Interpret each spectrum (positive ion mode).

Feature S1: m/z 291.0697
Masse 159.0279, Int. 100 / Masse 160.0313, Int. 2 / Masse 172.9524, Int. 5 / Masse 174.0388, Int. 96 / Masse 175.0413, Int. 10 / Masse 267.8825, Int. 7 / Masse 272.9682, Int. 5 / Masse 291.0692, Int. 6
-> Likely Inosine, O=c1nc[nH]c2c1ncn2C1OC(CO)C(O)C1O (C10H12N4O5, [M+Na]+). Class: Purine nucleosides. Estimated probability 0.75. Eluted at 0.4 min.
Structure candidates for C10H12N4O5 [M+Na]+, most likely first: Inosine, O=c1nc[nH]c2c1ncn2C1OC(CO)C(O)C1O, p=75% | O=C1N=CN=C2C1C=NN2C1OC(CO)C(O)C1O, p=4% | other, p=21%
Peak assignments: 291.0692 = C10H12N4NaO5+ (precursor) | 174.0388 = C4H6N4O4+• | 159.0279 = C5H4N4NaO+ (C5H8O4 lost)

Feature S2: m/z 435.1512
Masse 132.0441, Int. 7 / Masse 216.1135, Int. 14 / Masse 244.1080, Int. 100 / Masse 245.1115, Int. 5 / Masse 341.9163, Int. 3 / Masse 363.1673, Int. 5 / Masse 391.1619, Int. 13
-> Formula candidates: C19H23N4O8+ (score 0.78, explains 84%). If right, neutral C19H22N4O8, [M+H]+. Under C19H23N4O8+: assigned ions: 391.1619 C18H23N4O6+, 363.1673 C17H23N4O5+, 244.1080 C13H14N3O2+, 216.1135 C12H14N3O+, 132.0441 C8H6NO+. Neutral losses: CO2 to 391.1619. Eluted at 0.4 min.

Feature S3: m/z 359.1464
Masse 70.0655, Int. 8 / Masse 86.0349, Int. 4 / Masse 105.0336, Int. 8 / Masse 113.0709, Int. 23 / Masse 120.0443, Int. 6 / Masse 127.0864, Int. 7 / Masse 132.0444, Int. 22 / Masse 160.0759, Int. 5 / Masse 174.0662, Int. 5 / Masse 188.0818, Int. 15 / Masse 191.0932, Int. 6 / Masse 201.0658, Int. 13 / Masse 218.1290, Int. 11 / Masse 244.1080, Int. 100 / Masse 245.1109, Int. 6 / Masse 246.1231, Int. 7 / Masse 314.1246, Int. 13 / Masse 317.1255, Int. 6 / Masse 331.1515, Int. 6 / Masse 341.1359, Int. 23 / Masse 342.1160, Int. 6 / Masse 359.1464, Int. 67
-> Likely formula C16H18N6O4 ([M+H]+, ion C16H19N6O4+). Estimated probability 0.78. Eluted at 0.4 min.
Structure candidates for C16H18N6O4 [M+H]+, most likely first: CC1(C)NC(=O)N(CC(=O)NCCc2nc(-c3ccccn3)no2)C1=O, p=14% | other, p=86%
Peak assignments: 359.1464 = C16H19N6O4+ (precursor) | 341.1359 = C16H17N6O3+ (H2O lost) | 331.1515 = C15H19N6O3+ (CO lost) | 317.1255 = C15H17N4O4+ (CH2N2 lost) | 314.1246 = C15H16N5O3+ (CH3NO lost) | 246.1231 = C13H16N3O2+ (C3H3N3O2 lost) | 244.1080 = C13H14N3O2+ (C3H5N3O2 lost) | 218.1290 = C12H16N3O+ (C4H3N3O3 lost) | 201.0658 = C11H9N2O2+ (C5H10N4O2 lost) | 191.0932 = C9H11N4O+ (C7H8N2O3 lost) | 188.0818 = C10H10N3O+ (C6H9N3O3 lost) | 174.0662 = C9H8N3O+ (C7H11N3O3 lost) | 160.0759 = C10H10NO+ (C6H9N5O3 lost) | 132.0444 = C8H6NO+ | 127.0864 = C6H11N2O+ | 120.0443 = C7H6NO+ | 113.0709 = C5H9N2O+ | 105.0336 = C7H5O+ | 70.0655 = C4H8N+

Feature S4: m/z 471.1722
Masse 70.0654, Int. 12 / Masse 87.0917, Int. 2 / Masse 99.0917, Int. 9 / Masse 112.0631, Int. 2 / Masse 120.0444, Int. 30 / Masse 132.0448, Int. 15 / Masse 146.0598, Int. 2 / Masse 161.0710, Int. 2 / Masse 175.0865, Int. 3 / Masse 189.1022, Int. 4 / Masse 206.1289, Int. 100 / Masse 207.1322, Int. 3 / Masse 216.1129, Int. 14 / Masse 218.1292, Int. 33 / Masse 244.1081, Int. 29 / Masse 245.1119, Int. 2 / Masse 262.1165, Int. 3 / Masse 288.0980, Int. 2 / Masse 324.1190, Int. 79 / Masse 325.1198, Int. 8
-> No confident match or formula. Eluted at 0.4 min.

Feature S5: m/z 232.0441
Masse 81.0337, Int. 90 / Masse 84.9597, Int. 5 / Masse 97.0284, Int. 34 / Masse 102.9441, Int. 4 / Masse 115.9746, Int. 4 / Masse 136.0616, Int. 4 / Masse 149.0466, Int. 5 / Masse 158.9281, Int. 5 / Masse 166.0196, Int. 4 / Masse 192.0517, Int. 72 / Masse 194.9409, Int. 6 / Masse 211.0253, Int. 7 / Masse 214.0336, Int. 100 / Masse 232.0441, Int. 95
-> Ion formula probably C7H7N5NaO3+. Another ion of the same compound would help confirm this. Estimated probability 0.51. Eluted at 0.4 min.
Peak assignments: 232.0441 = C7H7N5NaO3+ (precursor) | 214.0336 = C7H5N5NaO2+ (H2O lost) | 192.0517 = C7H6N5O2+ (HNaO lost) | 149.0466 = C6H5N4O+ (CH2NNaO2 lost) | 136.0616 = C5H6N5+ (C2HNaO3 lost)

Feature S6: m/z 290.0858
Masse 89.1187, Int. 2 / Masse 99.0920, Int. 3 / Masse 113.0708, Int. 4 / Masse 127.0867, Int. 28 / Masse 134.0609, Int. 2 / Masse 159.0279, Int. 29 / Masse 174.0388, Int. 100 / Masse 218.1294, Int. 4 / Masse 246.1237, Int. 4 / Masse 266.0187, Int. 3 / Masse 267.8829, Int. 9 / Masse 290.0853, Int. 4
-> Likely formula C10H13N5O4 ([M+Na]+, ion C10H13N5NaO4+). Estimated probability 0.76. Eluted at 0.4 min.
Structure candidates for C10H13N5O4 [M+Na]+, most likely first: 2'-Deoxyguanosine, N=c1nc(O)c2ncn(C3CC(O)C(CO)O3)c2[nH]1, p=39% | Nc1nc(=O)c2ncn(C3OC(CO)CC3O)c2[nH]1, p=4% | other, p=57%
Peak assignments: 290.0853 = C10H13N5NaO4+ (precursor) | 174.0388 = C5H5N5NaO+ (C5H8O3 lost) | 159.0279 = C5H4N4NaO+ (C5H9NO3 lost) | 127.0867 = C6H11N2O+ (C4H2N3NaO3 lost)

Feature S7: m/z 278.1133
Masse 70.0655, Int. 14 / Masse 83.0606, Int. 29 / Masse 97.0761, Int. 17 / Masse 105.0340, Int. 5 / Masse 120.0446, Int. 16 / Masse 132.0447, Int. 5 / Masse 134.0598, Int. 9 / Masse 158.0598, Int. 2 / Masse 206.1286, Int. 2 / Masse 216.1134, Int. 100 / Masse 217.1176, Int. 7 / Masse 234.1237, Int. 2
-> Formula candidates: C13H16N3O4+ (score 0.81, explains 87%). If right, neutral C13H15N3O4, [M+H]+. Under C13H16N3O4+: main product ions: 216.1134 C12H14N3O+, 134.0598 C8H8NO+, 132.0447 C8H6NO+, 120.0446 C7H6NO+, 105.0340 C7H5O+, 97.0761 C5H9N2+, 83.0606 C4H7N2+, 70.0655 C4H8N+. Eluted at 0.5 min.

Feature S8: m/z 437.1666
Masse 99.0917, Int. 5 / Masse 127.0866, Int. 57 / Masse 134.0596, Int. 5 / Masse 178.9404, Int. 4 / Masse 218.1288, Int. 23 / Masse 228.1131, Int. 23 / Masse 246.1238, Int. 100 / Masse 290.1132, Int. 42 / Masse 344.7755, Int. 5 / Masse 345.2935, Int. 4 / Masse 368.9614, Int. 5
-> Formula candidates: C19H25N4O8+ (score 0.55, explains 82%). If right, neutral C19H24N4O8, [M+H]+. Under C19H25N4O8+: fragment formulas: 290.1132 C14H16N3O4+, 246.1238 C13H16N3O2+, 228.1131 C13H14N3O+, 218.1288 C12H16N3O+, 134.0596 C8H8NO+, 127.0866 C6H11N2O+, 99.0917 C5H11N2+. Eluted at 0.5 min.

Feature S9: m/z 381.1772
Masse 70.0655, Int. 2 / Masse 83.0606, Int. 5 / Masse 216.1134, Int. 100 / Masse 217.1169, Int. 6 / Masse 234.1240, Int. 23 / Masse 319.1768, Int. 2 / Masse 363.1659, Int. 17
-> Formula candidates: C17H25N4O6+ (score 0.66, explains 81%). If right, neutral C17H24N4O6, [M+H]+. Under C17H25N4O6+: fragments: 363.1659 C17H23N4O5+, 234.1240 C12H16N3O2+, 216.1134 C12H14N3O+, 83.0606 C4H7N2+. Neutral losses: H2O to 363.1659. Eluted at 0.5 min.

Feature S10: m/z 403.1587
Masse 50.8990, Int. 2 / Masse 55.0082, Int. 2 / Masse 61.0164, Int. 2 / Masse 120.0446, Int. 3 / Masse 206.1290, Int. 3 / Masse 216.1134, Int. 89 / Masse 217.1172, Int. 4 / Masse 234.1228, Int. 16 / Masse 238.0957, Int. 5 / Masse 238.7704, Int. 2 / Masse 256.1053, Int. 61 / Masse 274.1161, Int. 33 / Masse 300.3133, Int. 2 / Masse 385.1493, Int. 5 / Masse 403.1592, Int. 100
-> Ion formula probably C17H24N4NaO6+. Estimated probability 0.61. Eluted at 0.5 min.
Peak assignments: 403.1592 = C17H24N4NaO6+ (precursor) | 385.1493 = C17H22N4NaO5+ (H2O lost) | 274.1161 = C12H17N3NaO3+ (C5H7NO3 lost) | 256.1053 = C12H15N3NaO2+ (C5H9NO4 lost) | 238.0957 = C12H13N3NaO+ (C5H11NO5 lost) | 216.1134 = C12H14N3O+ (C5H10NNaO5 lost)

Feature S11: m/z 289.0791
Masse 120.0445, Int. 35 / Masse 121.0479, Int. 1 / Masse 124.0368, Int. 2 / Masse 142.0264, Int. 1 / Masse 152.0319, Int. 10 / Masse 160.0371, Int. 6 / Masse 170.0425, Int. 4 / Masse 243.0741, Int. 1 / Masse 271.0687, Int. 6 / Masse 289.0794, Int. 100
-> Ion formula probably C12H14N2NaO5+. Class: Carboxylic acids and derivatives. Estimated probability 0.66. Eluted at 0.5 min.
Structure candidates for C12H14N2O5 [M+Na]+, most likely first: Aminobenzoyl-glutamate, Nc1ccc(C(=O)NC(CCC(=O)O)C(=O)O)cc1, p=35% | other, p=65%
Peak assignments: 289.0794 = C12H14N2NaO5+ (precursor) | 271.0687 = C12H12N2NaO4+ (H2O lost) | 170.0425 = C5H9NNaO4+ (C7H5NO lost) | 160.0371 = C7H7NNaO2+ (C5H7NO3 lost) | 152.0319 = C5H7NNaO3+ (C7H7NO2 lost) | 124.0368 = C4H7NNaO2+ (C8H7NO3 lost) | 120.0445 = C7H6NO+ (C5H8NNaO4 lost)

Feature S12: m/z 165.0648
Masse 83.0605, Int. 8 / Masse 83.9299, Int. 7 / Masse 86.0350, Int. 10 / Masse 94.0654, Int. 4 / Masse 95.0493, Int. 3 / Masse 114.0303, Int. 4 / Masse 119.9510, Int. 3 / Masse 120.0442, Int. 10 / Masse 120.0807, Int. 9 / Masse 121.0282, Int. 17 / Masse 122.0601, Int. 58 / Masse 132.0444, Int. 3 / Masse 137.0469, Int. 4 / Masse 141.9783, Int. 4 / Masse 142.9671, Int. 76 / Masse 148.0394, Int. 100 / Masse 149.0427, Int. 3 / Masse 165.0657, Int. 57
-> Neutral losses: NH3 to 148.0394, HNCO to 122.0601, CH3NO to 120.0442. Eluted at 0.6 min.

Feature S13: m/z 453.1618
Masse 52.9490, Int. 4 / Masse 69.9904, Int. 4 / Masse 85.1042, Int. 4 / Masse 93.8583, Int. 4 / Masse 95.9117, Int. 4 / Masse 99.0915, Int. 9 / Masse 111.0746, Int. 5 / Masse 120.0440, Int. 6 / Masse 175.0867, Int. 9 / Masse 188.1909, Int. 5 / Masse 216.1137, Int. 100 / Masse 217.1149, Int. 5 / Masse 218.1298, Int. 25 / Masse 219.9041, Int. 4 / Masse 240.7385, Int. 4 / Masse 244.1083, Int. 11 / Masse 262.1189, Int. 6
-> Formula candidates: C19H25N4O9+ (score 0.28, explains 58%). Eluted at 0.6 min.

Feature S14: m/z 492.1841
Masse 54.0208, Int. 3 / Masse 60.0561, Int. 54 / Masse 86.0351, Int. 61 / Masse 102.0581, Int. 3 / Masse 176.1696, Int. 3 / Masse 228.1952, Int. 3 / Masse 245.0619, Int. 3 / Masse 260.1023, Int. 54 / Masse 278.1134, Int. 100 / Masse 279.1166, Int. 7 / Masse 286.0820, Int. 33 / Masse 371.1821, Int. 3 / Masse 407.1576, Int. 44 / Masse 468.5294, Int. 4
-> Unassigned. Eluted at 0.6 min.

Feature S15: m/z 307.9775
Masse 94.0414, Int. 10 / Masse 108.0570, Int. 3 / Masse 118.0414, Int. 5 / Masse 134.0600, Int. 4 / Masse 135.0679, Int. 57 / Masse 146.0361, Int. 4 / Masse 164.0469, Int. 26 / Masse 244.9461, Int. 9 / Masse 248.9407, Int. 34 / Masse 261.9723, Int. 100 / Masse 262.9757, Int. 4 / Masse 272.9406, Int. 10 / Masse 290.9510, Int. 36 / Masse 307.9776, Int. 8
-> Likely metal adduct ion. Estimated probability 0.51. Eluted at 0.9 min.

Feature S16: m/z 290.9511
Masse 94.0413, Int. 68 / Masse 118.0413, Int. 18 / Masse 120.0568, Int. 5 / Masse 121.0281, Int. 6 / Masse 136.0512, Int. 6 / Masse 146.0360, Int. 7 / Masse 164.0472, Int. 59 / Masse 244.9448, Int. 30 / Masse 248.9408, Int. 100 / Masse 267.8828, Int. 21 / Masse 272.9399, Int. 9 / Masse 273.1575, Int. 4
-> Neutral losses: C2H2O to 248.9408, CH2O2 to 244.9448. Eluted at 0.9 min.

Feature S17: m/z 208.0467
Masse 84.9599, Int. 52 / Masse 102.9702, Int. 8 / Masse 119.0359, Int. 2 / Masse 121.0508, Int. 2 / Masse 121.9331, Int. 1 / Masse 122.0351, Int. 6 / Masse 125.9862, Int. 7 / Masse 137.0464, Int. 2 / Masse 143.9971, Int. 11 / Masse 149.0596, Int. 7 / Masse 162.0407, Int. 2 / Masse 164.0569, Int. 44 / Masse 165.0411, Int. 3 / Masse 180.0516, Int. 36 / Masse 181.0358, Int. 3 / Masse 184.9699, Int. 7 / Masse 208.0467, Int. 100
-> The ion is C7H6N5O3+. Eluted at 0.9 min.

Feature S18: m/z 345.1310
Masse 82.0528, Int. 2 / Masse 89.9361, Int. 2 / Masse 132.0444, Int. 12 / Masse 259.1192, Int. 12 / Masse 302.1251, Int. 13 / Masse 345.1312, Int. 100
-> Neutral losses: HNCO to 302.1251. Eluted at 1.0 min.

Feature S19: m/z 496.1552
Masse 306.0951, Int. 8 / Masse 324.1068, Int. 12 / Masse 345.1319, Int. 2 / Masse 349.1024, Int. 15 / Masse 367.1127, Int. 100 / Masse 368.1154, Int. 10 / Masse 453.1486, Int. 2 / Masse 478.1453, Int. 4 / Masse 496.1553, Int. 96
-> [M+Na]+ of C20H23N7O7; best candidate, uncertain: Folinic acid, Nc1nc(=O)c2c([nH]1)NCC(CNc1ccc(C(=O)NC(CCC(=O)O)C(=O)O)cc1)N2C=O. Estimated probability 0.54. Eluted at 1.0 min.
Structure candidates for C20H23N7O7 [M+Na]+, most likely first: Folinic acid, Nc1nc(=O)c2c([nH]1)NCC(CNc1ccc(C(=O)NC(CCC(=O)O)C(=O)O)cc1)N2C=O, p=54% | 10-Formyltetrahydrofolate, Nc1nc2c(c(=O)[nH]1)NC(CN(C=O)c1ccc(C(=O)NC(CCC(=O)O)C(=O)O)cc1)CN2, p=15% | CN1C(=O)c2nc(N)nc(=O)n2CC1CNc1ccc(C(=O)NC(CCC(=O)O)C(=O)O)cc1, p=9% | Nc1nc(O)c2c(n1)NC(CNc1ccc(C(=O)NC(CCC(=O)O)C(=O)O)cc1)CN2C=O, p=5% | other, p=17%
Peak assignments: 496.1553 = C20H23N7NaO7+ (precursor) | 367.1127 = C15H16N6NaO4+ (C5H7NO3 lost)

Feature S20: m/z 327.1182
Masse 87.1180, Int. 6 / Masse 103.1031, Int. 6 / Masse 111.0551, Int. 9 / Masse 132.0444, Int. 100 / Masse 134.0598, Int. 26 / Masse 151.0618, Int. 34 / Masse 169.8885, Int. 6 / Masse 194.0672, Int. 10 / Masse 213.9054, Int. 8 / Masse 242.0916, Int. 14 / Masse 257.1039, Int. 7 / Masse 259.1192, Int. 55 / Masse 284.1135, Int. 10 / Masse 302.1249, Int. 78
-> Neutral losses: HNCO to 284.1135. Eluted at 1.0 min.

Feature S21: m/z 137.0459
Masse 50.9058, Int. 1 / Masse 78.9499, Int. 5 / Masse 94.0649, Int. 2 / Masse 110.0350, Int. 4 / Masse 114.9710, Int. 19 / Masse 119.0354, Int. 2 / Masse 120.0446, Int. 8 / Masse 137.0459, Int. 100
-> Neutral losses: H2O to 119.0354, HCN to 110.0350. Eluted at 1.1 min.

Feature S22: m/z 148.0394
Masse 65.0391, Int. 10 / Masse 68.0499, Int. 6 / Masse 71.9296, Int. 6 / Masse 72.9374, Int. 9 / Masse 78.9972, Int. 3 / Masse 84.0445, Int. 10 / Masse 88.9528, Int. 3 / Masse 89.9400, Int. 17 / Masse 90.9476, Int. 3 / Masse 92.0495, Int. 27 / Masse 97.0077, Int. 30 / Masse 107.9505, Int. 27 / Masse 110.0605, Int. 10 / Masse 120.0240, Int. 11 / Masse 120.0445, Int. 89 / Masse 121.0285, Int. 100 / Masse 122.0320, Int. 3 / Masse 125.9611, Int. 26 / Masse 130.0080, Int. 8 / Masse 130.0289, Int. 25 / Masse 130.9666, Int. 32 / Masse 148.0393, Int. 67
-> Ion formula probably C8H6NO2+. This spectrum alone may not be enough to confirm it. Estimated probability 0.82. Eluted at 1.1 min.
Structure candidates, most likely first: Phthalimide, O=C1N=C(O)c2ccccc21 as [M+H]+, p=25% | Isatin, O=C1C(O)=Nc2ccccc21 as [M+H]+, p=7% | Phthalamic acid, NC(=O)c1ccccc1C(=O)O as [M+H-H2O]+, p=5% | other, p=63%
Peak assignments: 148.0393 = C8H6NO2+ (precursor) | 121.0285 = C7H5O2+ (HCN lost) | 120.0445 = C7H6NO+ (CO lost) | 92.0495 = C6H6N+ (C2O2 lost) | 65.0391 = C5H5+ (C3HNO2 lost)

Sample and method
Acquired on: Q Exactive
Material: Sigma chemical standard mixture
Run type: standard
Method: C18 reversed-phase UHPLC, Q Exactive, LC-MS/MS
Study: ONR - Primary - Standards
